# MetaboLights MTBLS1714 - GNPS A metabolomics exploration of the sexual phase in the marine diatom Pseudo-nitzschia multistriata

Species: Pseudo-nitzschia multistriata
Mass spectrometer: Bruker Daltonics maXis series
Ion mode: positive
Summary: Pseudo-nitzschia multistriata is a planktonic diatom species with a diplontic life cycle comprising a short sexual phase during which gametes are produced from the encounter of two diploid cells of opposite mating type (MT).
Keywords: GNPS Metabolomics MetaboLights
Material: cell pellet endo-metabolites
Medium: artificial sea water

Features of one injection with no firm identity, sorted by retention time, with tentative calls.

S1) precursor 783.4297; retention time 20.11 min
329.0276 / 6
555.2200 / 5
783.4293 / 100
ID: Best ion formula, uncertain: C42H64NaO12+.
Peak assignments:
- m/z 329.0276 C14H10NaO8+
- m/z 555.2200 C28H36NaO10+
- m/z 783.4293 C42H64NaO12+ (precursor)

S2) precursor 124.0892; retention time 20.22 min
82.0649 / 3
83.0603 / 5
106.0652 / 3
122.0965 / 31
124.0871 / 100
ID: Best ion formula, uncertain: C6H10N3+.

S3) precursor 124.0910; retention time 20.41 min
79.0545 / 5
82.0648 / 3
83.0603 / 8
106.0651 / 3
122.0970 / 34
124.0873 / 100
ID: Formula: undetermined. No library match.

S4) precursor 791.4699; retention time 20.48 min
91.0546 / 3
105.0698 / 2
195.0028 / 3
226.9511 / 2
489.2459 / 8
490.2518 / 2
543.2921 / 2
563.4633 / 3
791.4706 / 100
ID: Small ions: 105.0698 C8H9+, 91.0546 C7H7+. Often a marker: 91.0546 (benzyl or tropylium); isomers are possible. Formula: undetermined. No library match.

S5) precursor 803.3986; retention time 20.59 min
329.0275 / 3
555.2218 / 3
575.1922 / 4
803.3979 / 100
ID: Best ion formula, uncertain: C44H60NaO12+.
Peak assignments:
- m/z 329.0275 C14H10NaO8+
- m/z 575.1922 C30H32NaO10+
- m/z 803.3979 C44H60NaO12+ (precursor)

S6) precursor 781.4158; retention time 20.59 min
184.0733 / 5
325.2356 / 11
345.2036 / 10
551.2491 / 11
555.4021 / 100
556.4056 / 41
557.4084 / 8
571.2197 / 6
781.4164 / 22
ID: Best ion formula, uncertain: C44H61O12+. Another ion of the same compound would help confirm this.
Peak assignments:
- m/z 551.2491 C28H39O11+
- m/z 571.2197 C30H35O11+
- m/z 781.4164 C44H61O12+ (precursor)

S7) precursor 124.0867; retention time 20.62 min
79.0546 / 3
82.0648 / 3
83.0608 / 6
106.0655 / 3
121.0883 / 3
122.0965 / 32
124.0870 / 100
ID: Best ion formula, uncertain: C6H10N3+.

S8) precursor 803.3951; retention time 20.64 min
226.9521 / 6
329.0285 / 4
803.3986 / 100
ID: Best ion formula, uncertain: C44H60NaO12+. This scan alone may not settle the call.

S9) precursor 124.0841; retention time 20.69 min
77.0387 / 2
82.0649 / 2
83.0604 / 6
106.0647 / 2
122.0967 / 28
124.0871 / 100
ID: Formula: undetermined. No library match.

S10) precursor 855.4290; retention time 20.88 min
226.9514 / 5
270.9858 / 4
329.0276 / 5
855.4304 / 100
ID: Best ion formula, uncertain: C48H64NaO12+. This scan alone may not settle the call.
Peak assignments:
- m/z 329.0276 C14H10NaO8+
- m/z 855.4304 C48H64NaO12+ (precursor)

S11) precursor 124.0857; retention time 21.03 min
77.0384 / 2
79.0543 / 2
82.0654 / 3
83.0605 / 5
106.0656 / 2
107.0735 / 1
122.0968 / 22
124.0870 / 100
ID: Small ions: 83.0605 C4H7N2+, 82.0654 C5H8N+, 79.0543 C6H7+, 77.0384 C6H5+. Formula: undetermined. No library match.

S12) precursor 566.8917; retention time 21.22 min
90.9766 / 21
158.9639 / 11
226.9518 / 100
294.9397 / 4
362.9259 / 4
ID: Likely inorganic or metal-containing ion.

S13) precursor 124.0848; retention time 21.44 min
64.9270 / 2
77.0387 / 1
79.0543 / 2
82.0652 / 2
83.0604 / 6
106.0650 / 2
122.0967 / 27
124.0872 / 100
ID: Formula: undetermined. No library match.

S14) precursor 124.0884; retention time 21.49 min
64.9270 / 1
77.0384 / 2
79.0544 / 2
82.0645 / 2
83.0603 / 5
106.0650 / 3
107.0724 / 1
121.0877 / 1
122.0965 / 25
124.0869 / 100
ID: Small ions: 83.0603 C4H7N2+, 79.0544 C6H7+, 77.0384 C6H5+. Formula: undetermined. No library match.

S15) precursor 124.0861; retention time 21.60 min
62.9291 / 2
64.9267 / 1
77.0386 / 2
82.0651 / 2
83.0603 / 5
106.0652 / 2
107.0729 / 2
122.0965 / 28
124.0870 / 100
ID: Small ions: 83.0603 C4H7N2+, 82.0651 C5H8N+, 77.0386 C6H5+. Formula: undetermined. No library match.

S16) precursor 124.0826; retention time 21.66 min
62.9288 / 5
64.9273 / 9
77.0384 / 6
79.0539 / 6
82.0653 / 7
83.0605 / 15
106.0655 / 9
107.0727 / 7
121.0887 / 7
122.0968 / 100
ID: Formula: undetermined. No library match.

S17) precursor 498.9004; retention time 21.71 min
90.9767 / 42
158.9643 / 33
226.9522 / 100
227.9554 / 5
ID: Likely salt cluster ion: C7H3O10F6Na6+.

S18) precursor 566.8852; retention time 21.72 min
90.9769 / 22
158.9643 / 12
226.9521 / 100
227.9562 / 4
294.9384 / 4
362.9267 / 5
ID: Likely inorganic or metal-containing ion.

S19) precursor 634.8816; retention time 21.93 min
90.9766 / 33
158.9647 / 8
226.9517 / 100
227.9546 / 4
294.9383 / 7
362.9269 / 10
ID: Likely inorganic or metal-containing ion.

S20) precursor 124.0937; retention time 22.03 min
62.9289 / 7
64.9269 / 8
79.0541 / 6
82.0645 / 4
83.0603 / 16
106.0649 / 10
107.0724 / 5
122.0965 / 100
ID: Formula: undetermined. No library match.

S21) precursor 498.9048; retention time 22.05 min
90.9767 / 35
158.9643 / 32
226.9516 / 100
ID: Likely inorganic or metal-containing ion.

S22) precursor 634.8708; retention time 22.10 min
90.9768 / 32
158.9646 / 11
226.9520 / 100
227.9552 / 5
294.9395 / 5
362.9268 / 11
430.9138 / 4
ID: Likely inorganic or metal-containing ion.

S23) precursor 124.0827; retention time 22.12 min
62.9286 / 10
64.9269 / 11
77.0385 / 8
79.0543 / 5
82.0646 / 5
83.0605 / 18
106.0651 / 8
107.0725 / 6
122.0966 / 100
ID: Formula: undetermined. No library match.

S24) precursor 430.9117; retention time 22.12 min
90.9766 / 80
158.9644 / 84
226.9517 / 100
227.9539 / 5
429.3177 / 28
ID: Likely inorganic or metal-containing ion.

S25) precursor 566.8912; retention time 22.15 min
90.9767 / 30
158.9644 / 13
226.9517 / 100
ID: Likely inorganic or metal-containing ion.

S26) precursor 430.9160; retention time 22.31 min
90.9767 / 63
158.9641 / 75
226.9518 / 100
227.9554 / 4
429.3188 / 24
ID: Likely inorganic or metal-containing ion.

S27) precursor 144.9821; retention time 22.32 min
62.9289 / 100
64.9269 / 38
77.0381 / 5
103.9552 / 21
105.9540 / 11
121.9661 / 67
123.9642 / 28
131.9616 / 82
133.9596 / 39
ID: Likely inorganic or metal-containing ion.

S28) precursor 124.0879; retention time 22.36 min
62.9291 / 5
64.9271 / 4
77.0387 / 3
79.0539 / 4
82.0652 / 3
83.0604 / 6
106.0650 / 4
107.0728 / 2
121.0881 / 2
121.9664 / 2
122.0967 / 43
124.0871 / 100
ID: Best ion formula, uncertain: C6H10N3+.

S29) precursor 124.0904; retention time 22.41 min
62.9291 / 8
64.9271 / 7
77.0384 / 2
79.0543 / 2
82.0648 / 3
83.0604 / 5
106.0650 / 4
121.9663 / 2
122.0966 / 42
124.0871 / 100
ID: Formula: undetermined. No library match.
